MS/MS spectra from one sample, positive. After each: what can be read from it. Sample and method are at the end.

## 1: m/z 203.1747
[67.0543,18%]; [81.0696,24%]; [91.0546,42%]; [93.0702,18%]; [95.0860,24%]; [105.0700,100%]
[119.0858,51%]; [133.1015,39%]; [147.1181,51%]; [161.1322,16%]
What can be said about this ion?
Unassigned. Eluted at 16.0 min.

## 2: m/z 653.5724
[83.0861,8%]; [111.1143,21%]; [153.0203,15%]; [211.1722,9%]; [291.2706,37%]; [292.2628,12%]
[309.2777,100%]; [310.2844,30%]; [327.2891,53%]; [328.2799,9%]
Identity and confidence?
Possibly a dimer of the ion at 327.2891. Low-mass fragments fit 83.0861 C6H11+. Eluted at 17.8 min.

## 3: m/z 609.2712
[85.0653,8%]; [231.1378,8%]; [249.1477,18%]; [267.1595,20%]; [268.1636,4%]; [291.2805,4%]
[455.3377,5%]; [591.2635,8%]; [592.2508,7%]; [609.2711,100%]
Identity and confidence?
Tentative composition C32H42NaO10+. This scan alone may not settle the call. Eluted at 20.6 min.
Assigned peaks: m/z 609.2711 precursor; m/z 591.2635 C32H40NaO9+ loss of H2O; m/z 85.0653 C5H9O+

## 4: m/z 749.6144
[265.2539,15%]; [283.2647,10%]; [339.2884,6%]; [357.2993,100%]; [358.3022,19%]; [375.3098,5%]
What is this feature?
Candidate ion formulas, none certain: C41H86N2O7P+ 0.11. Eluted at 17.4 min.

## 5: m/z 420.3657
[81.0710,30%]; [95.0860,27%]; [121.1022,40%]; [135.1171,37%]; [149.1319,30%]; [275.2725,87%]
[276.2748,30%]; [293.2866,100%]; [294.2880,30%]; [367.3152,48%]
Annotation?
Low-mass fragments fit 121.1022 C9H13+, 81.0710 C6H9+. Eluted at 19.6 min.

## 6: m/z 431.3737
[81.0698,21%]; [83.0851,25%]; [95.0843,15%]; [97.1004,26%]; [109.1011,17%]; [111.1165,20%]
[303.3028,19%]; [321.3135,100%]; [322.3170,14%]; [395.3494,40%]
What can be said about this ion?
Low-mass fragments fit 111.1165 C8H15+, 97.1004 C7H13+, 83.0851 C6H11+. Candidate ion formulas, none certain: C25H51O5+ 0.34. Eluted at 20.1 min.

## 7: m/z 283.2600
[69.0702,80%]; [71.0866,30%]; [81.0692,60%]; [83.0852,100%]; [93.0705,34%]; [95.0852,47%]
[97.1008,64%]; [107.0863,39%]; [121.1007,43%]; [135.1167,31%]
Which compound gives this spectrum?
The ion is C18H35O2+. Class: Fatty Acyls. Eluted at 17.3 min.
Assigned peaks: m/z 135.1167 C10H15+; m/z 121.1007 C9H13+; m/z 107.0863 C8H11+; m/z 97.1008 C7H13+; m/z 95.0852 C7H11+; m/z 93.0705 C7H9+; m/z 83.0852 C6H11+; m/z 81.0692 C6H9+; m/z 71.0866 C5H11+; m/z 69.0702 C5H9+

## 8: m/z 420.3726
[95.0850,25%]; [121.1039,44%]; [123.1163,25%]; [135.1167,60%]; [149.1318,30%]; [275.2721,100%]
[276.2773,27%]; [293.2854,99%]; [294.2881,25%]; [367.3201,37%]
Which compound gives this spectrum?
Unassigned. Eluted at 19.5 min.

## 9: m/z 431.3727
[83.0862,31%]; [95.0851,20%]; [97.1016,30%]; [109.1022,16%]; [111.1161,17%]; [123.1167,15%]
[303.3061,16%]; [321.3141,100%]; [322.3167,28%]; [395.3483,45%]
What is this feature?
Tentative composition C25H51O5+. Another ion of the same compound would help confirm this. Eluted at 20.1 min.
Assigned peaks: m/z 395.3483 C25H47O3+ loss of 2 H2O; m/z 321.3141 C22H41O+; m/z 303.3061 C22H39+; m/z 123.1167 C9H15+; m/z 111.1161 C8H15+; m/z 109.1022 C8H13+; m/z 97.1016 C7H13+; m/z 95.0851 C7H11+; m/z 83.0862 C6H11+

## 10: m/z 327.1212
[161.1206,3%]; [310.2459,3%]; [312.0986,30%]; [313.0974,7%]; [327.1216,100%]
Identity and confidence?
Likely formula C19H18O5 ([M+H]+, ion C19H19O5+). This scan alone may not settle the call. Eluted at 16.9 min.

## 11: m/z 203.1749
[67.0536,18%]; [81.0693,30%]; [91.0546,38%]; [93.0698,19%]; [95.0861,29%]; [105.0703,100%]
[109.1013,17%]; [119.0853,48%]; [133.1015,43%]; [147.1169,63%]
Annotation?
Unknown. Eluted at 15.9 min.

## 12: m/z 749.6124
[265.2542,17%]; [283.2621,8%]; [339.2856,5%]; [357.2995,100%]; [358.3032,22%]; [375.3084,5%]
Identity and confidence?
Tentative composition C42H85O10+. Another ion of the same compound would help confirm this. Eluted at 17.4 min.
Assigned peaks: m/z 357.2995 C21H41O4+; m/z 283.2621 C18H35O2+; m/z 265.2542 C18H33O+

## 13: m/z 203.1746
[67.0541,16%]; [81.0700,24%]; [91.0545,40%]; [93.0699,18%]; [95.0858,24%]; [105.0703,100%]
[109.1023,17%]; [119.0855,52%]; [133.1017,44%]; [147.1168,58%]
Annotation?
Unassigned. Eluted at 16.0 min.

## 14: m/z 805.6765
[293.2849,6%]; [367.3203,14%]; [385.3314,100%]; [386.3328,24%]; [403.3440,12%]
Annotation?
Tentative composition C46H93O10+. Another ion of the same compound would help confirm this. Eluted at 18.1 min.
Assigned peaks: m/z 403.3440 C23H47O5+; m/z 385.3314 C23H45O4+; m/z 367.3203 C23H43O3+; m/z 293.2849 C20H37O+

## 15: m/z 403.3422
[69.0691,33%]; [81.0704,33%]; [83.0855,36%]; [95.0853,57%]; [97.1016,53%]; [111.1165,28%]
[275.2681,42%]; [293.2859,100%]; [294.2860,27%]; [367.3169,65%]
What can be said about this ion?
Likely the lipid MG 20:0;O (C23H46O5, [M+H]+). Eluted at 18.0 min.
Assigned peaks: m/z 293.2859 C20H37O+; m/z 111.1165 C8H15+; m/z 97.1016 C7H13+; m/z 95.0853 C7H11+; m/z 83.0855 C6H11+; m/z 81.0704 C6H9+; m/z 69.0691 C5H9+

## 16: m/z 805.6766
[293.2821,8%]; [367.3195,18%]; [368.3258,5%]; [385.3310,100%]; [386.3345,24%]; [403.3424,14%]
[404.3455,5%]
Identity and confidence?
Tentative composition C46H93O10+. Another ion of the same compound would help confirm this. Eluted at 18.1 min.
Assigned peaks: m/z 403.3424 C23H47O5+; m/z 385.3310 C23H45O4+; m/z 367.3195 C23H43O3+; m/z 293.2821 C20H37O+

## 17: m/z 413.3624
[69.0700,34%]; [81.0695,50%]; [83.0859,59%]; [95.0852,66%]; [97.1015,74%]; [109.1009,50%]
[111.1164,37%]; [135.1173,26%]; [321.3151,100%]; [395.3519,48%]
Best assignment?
The ion is C25H49O4+. Eluted at 20.2 min.
Assigned peaks: m/z 395.3519 C25H47O3+ loss of H2O; m/z 321.3151 C22H41O+ loss of C3H8O3; m/z 135.1173 C10H15+; m/z 111.1164 C8H15+; m/z 109.1009 C8H13+; m/z 97.1015 C7H13+; m/z 95.0852 C7H11+; m/z 83.0859 C6H11+; m/z 81.0695 C6H9+; m/z 69.0700 C5H9+

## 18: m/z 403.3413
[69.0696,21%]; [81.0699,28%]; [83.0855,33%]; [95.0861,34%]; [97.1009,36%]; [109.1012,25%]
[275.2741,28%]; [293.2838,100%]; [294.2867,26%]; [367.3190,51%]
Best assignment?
Likely the lipid MG 20:0;O (C23H46O5, [M+H]+). Eluted at 18.1 min.
Assigned peaks: m/z 367.3190 C23H43O3+ loss of 2 H2O; m/z 293.2838 C20H37O+; m/z 275.2741 C20H35+; m/z 109.1012 C8H13+; m/z 97.1009 C7H13+; m/z 95.0861 C7H11+; m/z 83.0855 C6H11+; m/z 81.0699 C6H9+; m/z 69.0696 C5H9+

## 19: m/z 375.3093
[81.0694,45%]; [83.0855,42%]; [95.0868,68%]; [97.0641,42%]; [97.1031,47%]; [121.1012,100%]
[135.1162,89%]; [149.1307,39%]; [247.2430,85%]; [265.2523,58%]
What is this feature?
Likely the lipid MG 18:0;O (C21H42O5, [M+H]+). Eluted at 17.4 min.
Assigned peaks: m/z 265.2523 C18H33O+; m/z 247.2430 C18H31+; m/z 135.1162 C10H15+; m/z 121.1012 C9H13+; m/z 97.1031 C7H13+; m/z 97.0641 C6H9O+; m/z 95.0868 C7H11+; m/z 83.0855 C6H11+; m/z 81.0694 C6H9+

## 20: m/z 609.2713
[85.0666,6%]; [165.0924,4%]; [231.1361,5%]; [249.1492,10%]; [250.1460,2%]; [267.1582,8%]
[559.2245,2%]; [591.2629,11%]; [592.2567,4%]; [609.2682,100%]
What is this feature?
Tentative composition C32H42NaO10+. This scan alone may not settle the call. Eluted at 20.6 min.
Assigned peaks: m/z 609.2682 precursor; m/z 591.2629 C32H40NaO9+ loss of H2O; m/z 165.0924 C10H13O2+; m/z 85.0666 C5H9O+

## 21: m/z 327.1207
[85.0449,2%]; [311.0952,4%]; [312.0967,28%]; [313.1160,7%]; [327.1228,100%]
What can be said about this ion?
Likely formula C19H18O5 ([M+H]+, ion C19H19O5+). This scan alone may not settle the call. Eluted at 17.0 min.
Assigned peaks: m/z 327.1228 precursor; m/z 311.0952 C18H15O5+ loss of CH4

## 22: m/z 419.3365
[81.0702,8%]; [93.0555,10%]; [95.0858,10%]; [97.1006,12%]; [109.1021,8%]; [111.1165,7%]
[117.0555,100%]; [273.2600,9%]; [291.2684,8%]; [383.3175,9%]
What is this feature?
Candidate ion formulas, none certain: C23H47O6+ 0.61. The first would be C23H46O6 as [M+H]+. If C23H47O6+: peaks explained: 383.3175 C23H43O4+, 291.2684 C20H35O+, 273.2600 C20H33+, 117.0555 C5H9O3+, 111.1165 C8H15+, 109.1021 C8H13+, 97.1006 C7H13+, 95.0858 C7H11+, 93.0555 C3H9O3+, 81.0702 C6H9+. Eluted at 15.3 min.

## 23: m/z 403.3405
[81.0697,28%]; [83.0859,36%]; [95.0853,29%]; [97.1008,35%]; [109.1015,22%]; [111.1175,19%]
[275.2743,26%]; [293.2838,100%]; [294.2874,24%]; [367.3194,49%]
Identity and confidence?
Likely the lipid MG 20:0;O (C23H46O5, [M+H]+). Eluted at 18.1 min.
Assigned peaks: m/z 367.3194 C23H43O3+ loss of 2 H2O; m/z 293.2838 C20H37O+; m/z 275.2743 C20H35+; m/z 111.1175 C8H15+; m/z 109.1015 C8H13+; m/z 97.1008 C7H13+; m/z 95.0853 C7H11+; m/z 83.0859 C6H11+; m/z 81.0697 C6H9+

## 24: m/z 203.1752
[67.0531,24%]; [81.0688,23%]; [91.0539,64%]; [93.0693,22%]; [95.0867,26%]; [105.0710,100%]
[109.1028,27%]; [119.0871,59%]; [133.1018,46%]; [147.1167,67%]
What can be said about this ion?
Unknown. Eluted at 15.9 min.

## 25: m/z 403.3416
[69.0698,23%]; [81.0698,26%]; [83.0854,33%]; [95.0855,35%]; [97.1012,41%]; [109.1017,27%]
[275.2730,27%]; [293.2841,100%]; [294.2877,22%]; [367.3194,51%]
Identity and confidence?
Likely the lipid MG 20:0;O (C23H46O5, [M+H]+). Eluted at 18.1 min.
Assigned peaks: m/z 367.3194 C23H43O3+ loss of 2 H2O; m/z 293.2841 C20H37O+; m/z 275.2730 C20H35+; m/z 109.1017 C8H13+; m/z 97.1012 C7H13+; m/z 95.0855 C7H11+; m/z 83.0854 C6H11+; m/z 81.0698 C6H9+; m/z 69.0698 C5H9+

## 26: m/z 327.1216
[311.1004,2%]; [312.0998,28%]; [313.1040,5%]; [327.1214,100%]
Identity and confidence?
Likely formula C19H18O5 ([M+H]+, ion C19H19O5+). This scan alone may not settle the call. Eluted at 17.0 min.

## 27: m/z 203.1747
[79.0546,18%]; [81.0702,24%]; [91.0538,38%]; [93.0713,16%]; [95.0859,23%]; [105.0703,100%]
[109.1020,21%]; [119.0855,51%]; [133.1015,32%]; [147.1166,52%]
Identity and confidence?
Unassigned. Eluted at 15.9 min.

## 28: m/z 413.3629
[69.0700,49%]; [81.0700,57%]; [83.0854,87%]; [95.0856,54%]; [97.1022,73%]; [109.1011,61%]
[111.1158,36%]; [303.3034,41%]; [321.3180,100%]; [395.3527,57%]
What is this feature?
The ion is C25H49O4+. Eluted at 20.1 min.
Assigned peaks: m/z 395.3527 C25H47O3+ loss of H2O; m/z 321.3180 C22H41O+ loss of C3H8O3; m/z 303.3034 C22H39+; m/z 111.1158 C8H15+; m/z 109.1011 C8H13+; m/z 97.1022 C7H13+; m/z 95.0856 C7H11+; m/z 83.0854 C6H11+; m/z 81.0700 C6H9+; m/z 69.0700 C5H9+

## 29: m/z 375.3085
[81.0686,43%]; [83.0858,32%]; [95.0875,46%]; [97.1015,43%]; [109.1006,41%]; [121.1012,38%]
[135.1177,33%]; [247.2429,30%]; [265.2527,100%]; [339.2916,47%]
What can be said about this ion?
Likely the lipid MG 18:0;O (C21H42O5, [M+H]+). Eluted at 16.0 min.
Assigned peaks: m/z 339.2916 C21H39O3+ loss of 2 H2O; m/z 265.2527 C18H33O+; m/z 247.2429 C18H31+; m/z 135.1177 C10H15+; m/z 121.1012 C9H13+; m/z 109.1006 C8H13+; m/z 97.1015 C7H13+; m/z 95.0875 C7H11+; m/z 83.0858 C6H11+; m/z 81.0686 C6H9+

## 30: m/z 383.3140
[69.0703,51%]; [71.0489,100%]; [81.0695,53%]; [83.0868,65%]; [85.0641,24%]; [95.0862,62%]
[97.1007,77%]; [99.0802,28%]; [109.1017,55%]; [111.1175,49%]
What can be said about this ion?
Candidate ion formulas, none certain: C23H43O4+ 0.76. The first would be C23H42O4 as [M+H]+. If C23H43O4+: main product ions: 111.1175 C8H15+, 109.1017 C8H13+, 99.0802 C6H11O+, 97.1007 C7H13+, 95.0862 C7H11+, 85.0641 C5H9O+, 83.0868 C6H11+, 81.0695 C6H9+, 71.0489 C4H7O+, 69.0703 C5H9+. Eluted at 18.7 min.

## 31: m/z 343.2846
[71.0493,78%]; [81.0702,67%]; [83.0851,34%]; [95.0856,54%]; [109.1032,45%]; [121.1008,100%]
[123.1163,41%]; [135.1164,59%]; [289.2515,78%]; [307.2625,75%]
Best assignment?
Tentative composition C20H39O4+. Eluted at 15.4 min.
Assigned peaks: m/z 307.2625 C20H35O2+ loss of 2 H2O; m/z 289.2515 C20H33O+ loss of 3 H2O; m/z 135.1164 C10H15+; m/z 123.1163 C9H15+; m/z 121.1008 C9H13+; m/z 109.1032 C8H13+; m/z 95.0856 C7H11+; m/z 83.0851 C6H11+; m/z 81.0702 C6H9+; m/z 71.0493 C4H7O+

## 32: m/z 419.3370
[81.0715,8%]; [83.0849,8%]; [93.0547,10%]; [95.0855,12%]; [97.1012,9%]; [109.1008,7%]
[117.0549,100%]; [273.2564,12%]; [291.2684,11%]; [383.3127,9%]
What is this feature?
Low-mass fragments fit 97.1012 C7H13+, 83.0849 C6H11+, 81.0715 C6H9+. Candidate ion formulas, none certain: C23H47O6+ 0.44. Eluted at 15.4 min.

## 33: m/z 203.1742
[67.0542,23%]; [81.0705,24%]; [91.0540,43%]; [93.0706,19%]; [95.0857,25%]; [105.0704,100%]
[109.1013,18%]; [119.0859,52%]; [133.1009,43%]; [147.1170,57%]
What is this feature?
Unknown. Eluted at 16.0 min.

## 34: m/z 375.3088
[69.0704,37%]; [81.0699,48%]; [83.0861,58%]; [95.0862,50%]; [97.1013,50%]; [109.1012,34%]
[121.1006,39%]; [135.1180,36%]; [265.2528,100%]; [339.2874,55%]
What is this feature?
Likely the lipid MG 18:0;O (C21H42O5, [M+H]+). Eluted at 16.1 min.
Assigned peaks: m/z 339.2874 C21H39O3+ loss of 2 H2O; m/z 265.2528 C18H33O+; m/z 135.1180 C10H15+; m/z 121.1006 C9H13+; m/z 109.1012 C8H13+; m/z 97.1013 C7H13+; m/z 95.0862 C7H11+; m/z 83.0861 C6H11+; m/z 81.0699 C6H9+; m/z 69.0704 C5H9+

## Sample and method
Sample origin: Myoporum bateae
MS platform: micrOTOF-Q II
Material: leaf extract
Phylogenetic clade: ag
Setting: southeastern temperate
Dataset: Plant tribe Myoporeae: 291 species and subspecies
